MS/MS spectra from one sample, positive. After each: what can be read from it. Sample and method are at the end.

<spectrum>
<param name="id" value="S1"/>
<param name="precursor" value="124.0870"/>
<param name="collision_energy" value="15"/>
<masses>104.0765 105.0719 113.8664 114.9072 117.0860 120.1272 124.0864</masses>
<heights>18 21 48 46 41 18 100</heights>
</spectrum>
Best ion formula, uncertain: C6H10N3+. This scan alone may not settle the call. Some main peaks are unassigned, so the spectrum may be mixed. Observed at 11.4 min.

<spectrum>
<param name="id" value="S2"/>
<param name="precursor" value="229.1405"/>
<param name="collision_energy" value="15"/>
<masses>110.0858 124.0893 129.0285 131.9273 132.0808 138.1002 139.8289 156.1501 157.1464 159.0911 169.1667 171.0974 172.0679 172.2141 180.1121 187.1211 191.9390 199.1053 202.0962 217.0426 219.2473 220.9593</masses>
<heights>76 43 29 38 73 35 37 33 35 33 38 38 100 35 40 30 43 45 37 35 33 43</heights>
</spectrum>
By mass alone: 132.0808 C9H10N+. Observed at 11.4 min.

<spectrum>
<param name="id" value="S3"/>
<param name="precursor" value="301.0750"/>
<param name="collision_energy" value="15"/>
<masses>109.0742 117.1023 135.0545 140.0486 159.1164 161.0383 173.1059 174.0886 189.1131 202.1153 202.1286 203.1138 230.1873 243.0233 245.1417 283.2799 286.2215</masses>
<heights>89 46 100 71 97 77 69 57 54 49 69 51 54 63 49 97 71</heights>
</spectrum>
Composition C18H15NaOP+; not identified further. Another ion of the same compound would help confirm this. Some main peaks are unassigned, so the spectrum may be mixed. The spectrum may be mixed. Observed at 11.5 min.

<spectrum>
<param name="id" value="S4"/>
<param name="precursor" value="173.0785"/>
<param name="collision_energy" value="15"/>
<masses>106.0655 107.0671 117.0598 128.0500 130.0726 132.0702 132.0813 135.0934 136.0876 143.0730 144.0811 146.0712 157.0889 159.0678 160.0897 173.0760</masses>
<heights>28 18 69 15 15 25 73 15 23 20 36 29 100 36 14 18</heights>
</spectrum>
Losses from the precursor: HNCO to 130.0726. By mass alone: 106.0655 C7H8N+. Observed at 11.6 min.

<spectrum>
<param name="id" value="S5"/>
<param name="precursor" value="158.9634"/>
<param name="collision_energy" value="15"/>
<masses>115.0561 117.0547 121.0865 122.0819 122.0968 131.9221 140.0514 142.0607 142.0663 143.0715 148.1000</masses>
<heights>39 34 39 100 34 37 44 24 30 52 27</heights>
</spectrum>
Unassigned. Observed at 11.8 min.

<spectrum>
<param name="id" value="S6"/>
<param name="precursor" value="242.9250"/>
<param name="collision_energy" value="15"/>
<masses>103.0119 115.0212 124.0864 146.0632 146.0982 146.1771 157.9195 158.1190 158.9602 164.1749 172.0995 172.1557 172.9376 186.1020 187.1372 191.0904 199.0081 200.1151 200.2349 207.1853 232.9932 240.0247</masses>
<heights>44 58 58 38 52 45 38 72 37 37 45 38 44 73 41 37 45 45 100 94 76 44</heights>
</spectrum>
Unknown. Observed at 11.8 min.

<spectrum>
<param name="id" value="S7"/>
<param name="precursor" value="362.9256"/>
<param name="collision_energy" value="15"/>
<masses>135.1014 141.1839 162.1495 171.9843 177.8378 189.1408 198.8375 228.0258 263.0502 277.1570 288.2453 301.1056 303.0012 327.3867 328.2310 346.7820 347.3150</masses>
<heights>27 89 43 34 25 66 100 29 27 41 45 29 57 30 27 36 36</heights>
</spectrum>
By mass alone: 162.1495 C8H20NO2+, 135.1014 C6H15O3+. Observed at 11.9 min.

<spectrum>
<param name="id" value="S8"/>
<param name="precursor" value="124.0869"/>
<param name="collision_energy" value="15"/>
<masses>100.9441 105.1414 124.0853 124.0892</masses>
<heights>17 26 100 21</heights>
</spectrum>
Best ion formula, uncertain: C6H10N3+. This scan alone may not settle the call. Observed at 12.2 min.

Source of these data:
Instrument: Waters SYNAPT G2-S
